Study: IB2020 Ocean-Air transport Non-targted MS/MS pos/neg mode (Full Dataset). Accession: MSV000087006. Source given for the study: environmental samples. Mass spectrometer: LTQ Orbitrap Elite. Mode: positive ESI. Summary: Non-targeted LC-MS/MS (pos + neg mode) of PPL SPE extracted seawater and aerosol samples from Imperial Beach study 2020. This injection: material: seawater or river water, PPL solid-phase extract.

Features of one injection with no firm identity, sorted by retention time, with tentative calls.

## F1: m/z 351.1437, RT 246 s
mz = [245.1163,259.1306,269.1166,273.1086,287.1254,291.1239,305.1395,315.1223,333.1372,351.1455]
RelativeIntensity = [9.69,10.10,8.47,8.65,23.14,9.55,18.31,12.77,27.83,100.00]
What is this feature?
Neutral losses: 2 H2O to 315.1223.

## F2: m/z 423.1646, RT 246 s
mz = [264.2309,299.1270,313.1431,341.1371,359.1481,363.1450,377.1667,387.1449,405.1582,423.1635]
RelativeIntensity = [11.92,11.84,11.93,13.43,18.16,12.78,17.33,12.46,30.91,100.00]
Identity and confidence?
Ion C21H27O9+, likely [M+H]+ of C21H26O9; structure open.

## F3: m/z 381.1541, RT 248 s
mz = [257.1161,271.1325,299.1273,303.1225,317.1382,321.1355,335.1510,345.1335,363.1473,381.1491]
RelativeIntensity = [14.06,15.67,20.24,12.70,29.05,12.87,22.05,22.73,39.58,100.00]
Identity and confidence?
Unknown.

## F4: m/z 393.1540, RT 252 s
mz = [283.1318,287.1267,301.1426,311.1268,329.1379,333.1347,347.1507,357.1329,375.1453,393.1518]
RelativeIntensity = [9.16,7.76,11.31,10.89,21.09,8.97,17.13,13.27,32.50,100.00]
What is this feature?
Ion C20H25O8+, likely [M+H]+ of C20H24O8; structure open.
Peak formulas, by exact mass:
- 283.1318: C18H19O3+
- 287.1267: C17H19O4+
- 301.1426: C18H21O4+ loss of C2H4O4
- 311.1268: C19H19O4+ loss of CH6O4
- 329.1379: C19H21O5+ loss of CH2O2 + H2O
- 357.1329: C20H21O6+ loss of 2 H2O
- 393.1518: C20H25O8+ precursor

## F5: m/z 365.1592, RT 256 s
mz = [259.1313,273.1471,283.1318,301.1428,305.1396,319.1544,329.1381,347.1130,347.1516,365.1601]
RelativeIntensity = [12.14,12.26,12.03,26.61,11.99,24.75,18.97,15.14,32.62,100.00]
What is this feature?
Ion C19H25O7+, likely [M+H]+ of C19H24O7; structure open.
Peak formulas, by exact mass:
- 259.1313: C16H19O3+
- 273.1471: C17H21O3+ loss of C2H4O4
- 283.1318: C18H19O3+ loss of CH6O4
- 301.1428: C18H21O4+ loss of CH2O2 + H2O
- 365.1601: C19H25O7+ precursor

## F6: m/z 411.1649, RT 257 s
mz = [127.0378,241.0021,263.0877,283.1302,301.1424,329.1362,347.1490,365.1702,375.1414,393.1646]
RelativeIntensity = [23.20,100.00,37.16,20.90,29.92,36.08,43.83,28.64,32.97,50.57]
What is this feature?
Neutral losses: 2 H2O to 375.1414.

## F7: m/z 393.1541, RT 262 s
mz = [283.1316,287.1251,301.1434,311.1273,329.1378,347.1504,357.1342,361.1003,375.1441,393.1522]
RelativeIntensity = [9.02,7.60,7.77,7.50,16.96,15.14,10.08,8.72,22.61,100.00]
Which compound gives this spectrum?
Ion C20H25O8+, likely [M+H]+ of C20H24O8; structure open.

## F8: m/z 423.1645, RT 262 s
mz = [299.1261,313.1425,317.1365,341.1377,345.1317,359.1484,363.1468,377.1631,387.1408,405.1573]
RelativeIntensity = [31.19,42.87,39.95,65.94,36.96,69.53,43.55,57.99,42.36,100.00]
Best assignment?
Neutral losses: 2 H2O to 387.1408.

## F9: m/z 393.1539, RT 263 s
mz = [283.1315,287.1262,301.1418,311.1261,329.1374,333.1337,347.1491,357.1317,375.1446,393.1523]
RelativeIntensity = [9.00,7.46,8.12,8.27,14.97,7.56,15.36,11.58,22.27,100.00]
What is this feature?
Ion C20H25O8+, likely [M+H]+ of C20H24O8; structure open.
Peak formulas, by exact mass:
- 283.1315: C18H19O3+
- 287.1262: C17H19O4+
- 301.1418: C18H21O4+ loss of C2H4O4
- 311.1261: C19H19O4+ loss of CH6O4
- 329.1374: C19H21O5+ loss of CH2O2 + H2O
- 357.1317: C20H21O6+ loss of 2 H2O
- 393.1523: C20H25O8+ precursor

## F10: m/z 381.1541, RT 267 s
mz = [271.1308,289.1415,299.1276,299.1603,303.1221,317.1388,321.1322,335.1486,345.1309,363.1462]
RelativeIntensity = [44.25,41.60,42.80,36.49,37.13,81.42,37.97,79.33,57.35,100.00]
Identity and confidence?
Neutral losses: 2 H2O to 345.1309, C2H4O2 to 321.1322.

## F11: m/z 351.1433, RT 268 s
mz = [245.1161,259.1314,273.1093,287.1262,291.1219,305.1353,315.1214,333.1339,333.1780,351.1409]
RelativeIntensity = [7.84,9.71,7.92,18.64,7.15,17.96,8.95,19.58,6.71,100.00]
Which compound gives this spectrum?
Ion C18H23O7+, likely [M+H]+ of C18H22O7; structure open.
Peak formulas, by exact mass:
- 245.1161: C15H17O3+
- 259.1314: C16H19O3+ loss of C2H4O4
- 287.1262: C17H19O4+ loss of CH2O2 + H2O
- 291.1219: C16H19O5+ loss of C2H4O2
- 315.1214: C18H19O5+ loss of 2 H2O
- 351.1409: C18H23O7+ precursor

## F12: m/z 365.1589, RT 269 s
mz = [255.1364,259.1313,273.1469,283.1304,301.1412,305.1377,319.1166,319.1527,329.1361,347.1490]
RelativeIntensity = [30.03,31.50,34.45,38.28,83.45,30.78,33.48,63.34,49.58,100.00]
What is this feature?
Neutral losses: 2 H2O to 329.1361, CH2O2 to 319.1527, C2H6O to 319.1166, CH2O2 + H2O to 301.1412.

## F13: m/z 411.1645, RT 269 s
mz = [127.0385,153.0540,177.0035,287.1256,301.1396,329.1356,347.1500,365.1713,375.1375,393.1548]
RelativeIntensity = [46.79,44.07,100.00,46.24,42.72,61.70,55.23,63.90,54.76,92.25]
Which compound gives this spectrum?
Low-mass fragments fit 153.0540 C8H9O3+, 127.0385 C6H7O3+.

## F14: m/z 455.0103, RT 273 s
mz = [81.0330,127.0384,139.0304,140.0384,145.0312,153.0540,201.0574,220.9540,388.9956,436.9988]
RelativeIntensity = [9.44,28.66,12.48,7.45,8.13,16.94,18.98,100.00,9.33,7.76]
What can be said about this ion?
Low-mass fragments fit 153.0540 C8H9O3+, 127.0384 C6H7O3+, 81.0330 C5H5O+.

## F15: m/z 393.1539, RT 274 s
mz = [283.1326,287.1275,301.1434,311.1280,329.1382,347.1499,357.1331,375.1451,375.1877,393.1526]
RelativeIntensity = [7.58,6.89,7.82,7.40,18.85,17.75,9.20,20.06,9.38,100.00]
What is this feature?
Ion C20H25O8+, likely [M+H]+ of C20H24O8; structure open.

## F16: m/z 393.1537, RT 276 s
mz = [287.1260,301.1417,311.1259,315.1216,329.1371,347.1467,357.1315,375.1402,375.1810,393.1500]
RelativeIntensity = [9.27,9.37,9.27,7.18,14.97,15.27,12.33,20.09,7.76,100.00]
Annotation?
Neutral losses: 2 H2O to 357.1315, CH2O2 to 347.1467, CH2O2 + H2O to 329.1371.

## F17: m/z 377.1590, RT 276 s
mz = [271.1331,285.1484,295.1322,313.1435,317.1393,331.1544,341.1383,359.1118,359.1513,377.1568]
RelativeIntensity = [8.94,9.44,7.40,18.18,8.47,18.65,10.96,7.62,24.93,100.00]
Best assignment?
Composition C20H25O7+; not identified further. This scan alone may not settle the call.

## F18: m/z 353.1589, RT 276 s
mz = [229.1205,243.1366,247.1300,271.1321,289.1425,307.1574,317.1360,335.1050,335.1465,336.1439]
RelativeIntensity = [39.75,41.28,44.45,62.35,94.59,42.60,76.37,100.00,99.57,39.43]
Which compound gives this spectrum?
Neutral losses: H2O to 335.1465, 2 H2O to 317.1360, CH2O2 + H2O to 289.1425.

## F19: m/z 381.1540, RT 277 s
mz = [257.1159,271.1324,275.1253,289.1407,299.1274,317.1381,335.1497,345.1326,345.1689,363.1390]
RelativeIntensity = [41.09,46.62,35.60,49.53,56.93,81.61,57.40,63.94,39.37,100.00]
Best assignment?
Neutral losses: 2 H2O to 345.1326.

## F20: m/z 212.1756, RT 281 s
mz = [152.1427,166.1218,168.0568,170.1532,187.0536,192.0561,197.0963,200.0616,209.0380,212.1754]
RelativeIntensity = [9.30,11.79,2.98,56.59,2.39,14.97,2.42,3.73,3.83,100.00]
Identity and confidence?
Tentative composition C11H22N3O+.
Peak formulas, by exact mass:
- 152.1427: C10H18N+ loss of CH4N2O
- 166.1218: C10H16NO+ loss of CH6N2
- 170.1532: C10H20NO+ loss of CH2N2
- 212.1754: C11H22N3O+ precursor

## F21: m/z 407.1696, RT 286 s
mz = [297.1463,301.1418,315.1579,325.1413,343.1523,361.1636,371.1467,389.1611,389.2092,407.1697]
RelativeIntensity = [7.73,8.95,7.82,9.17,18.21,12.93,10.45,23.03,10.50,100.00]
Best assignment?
Ion C21H27O8+, likely [M+H]+ of C21H26O8; structure open.
Peak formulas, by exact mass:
- 297.1463: C19H21O3+
- 301.1418: C18H21O4+
- 315.1579: C19H23O4+ loss of C2H4O4
- 325.1413: C20H21O4+ loss of CH6O4
- 343.1523: C20H23O5+ loss of CH2O2 + H2O
- 361.1636: C20H25O6+ loss of CH2O2
- 371.1467: C21H23O6+ loss of 2 H2O
- 407.1697: C21H27O8+ precursor

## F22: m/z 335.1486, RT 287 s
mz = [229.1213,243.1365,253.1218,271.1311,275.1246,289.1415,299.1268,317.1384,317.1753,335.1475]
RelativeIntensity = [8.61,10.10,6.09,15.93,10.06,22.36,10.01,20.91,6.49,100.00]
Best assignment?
Ion C18H23O6+, likely [M+H]+ of C18H22O6; structure open.
Peak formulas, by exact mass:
- 229.1213: C15H17O2+
- 243.1365: C16H19O2+ loss of C2H4O4
- 253.1218: C17H17O2+ loss of CH6O4
- 271.1311: C17H19O3+ loss of CH2O2 + H2O
- 289.1415: C17H21O4+ loss of CH2O2
- 299.1268: C18H19O4+ loss of 2 H2O
- 335.1475: C18H23O6+ precursor

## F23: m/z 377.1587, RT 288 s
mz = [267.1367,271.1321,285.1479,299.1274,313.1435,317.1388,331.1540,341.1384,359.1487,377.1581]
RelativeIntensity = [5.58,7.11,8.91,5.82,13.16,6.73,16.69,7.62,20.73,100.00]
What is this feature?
Ion C20H25O7+, likely [M+H]+ of C20H24O7; structure open.

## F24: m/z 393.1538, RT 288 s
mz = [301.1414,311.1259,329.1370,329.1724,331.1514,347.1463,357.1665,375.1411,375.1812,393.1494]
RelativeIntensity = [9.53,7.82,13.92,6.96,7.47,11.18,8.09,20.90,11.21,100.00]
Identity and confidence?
Neutral losses: H2O to 375.1411, CH2O2 to 347.1463, CH2O2 + H2O to 329.1370.

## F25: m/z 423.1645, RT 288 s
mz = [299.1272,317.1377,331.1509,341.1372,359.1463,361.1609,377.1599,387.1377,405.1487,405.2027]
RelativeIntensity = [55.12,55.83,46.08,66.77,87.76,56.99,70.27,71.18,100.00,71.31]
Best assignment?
Neutral losses: CH2O2 + H2O to 359.1463.

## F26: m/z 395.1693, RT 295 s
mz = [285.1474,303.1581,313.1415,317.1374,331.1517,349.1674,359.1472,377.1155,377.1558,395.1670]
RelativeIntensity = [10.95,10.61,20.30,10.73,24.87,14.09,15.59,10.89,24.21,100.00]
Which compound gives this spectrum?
Ion C20H27O8+, likely [M+H]+ of C20H26O8; structure open. This scan alone may not settle the call.
Peak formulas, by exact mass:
- 285.1474: C18H21O3+
- 303.1581: C18H23O4+ loss of C2H4O4
- 313.1415: C19H21O4+ loss of CH6O4
- 317.1374: C18H21O5+ loss of C2H6O3
- 331.1517: C19H23O5+ loss of CH2O2 + H2O
- 359.1472: C20H23O6+ loss of 2 H2O
- 395.1670: C20H27O8+ precursor

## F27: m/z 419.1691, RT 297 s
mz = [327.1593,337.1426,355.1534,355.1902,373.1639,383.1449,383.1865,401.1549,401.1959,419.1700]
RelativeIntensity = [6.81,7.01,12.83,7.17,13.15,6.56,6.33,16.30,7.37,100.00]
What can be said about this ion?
Composition C22H27O8+; not identified further. This scan alone may not settle the call.

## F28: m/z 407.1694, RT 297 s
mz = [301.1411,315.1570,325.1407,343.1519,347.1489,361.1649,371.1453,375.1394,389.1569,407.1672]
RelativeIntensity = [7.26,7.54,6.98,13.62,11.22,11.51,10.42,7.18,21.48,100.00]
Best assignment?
Ion C21H27O8+, likely [M+H]+ of C21H26O8; structure open.
Peak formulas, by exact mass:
- 301.1411: C18H21O4+
- 315.1570: C19H23O4+ loss of C2H4O4
- 343.1519: C20H23O5+ loss of CH2O2 + H2O
- 389.1569: C21H25O7+ loss of H2O
- 407.1672: C21H27O8+ precursor

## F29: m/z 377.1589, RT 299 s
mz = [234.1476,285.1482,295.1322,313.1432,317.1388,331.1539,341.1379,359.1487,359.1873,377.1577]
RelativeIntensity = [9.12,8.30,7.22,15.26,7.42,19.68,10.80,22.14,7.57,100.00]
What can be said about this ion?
Ion C20H25O7+, likely [M+H]+ of C20H24O7; structure open.

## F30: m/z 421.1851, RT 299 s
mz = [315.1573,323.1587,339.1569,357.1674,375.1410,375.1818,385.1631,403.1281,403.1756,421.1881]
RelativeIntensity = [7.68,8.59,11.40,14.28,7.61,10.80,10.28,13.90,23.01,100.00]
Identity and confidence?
Neutral losses: 2 H2O to 385.1631, C2H6O to 375.1410, CH2O2 + H2O to 357.1674.
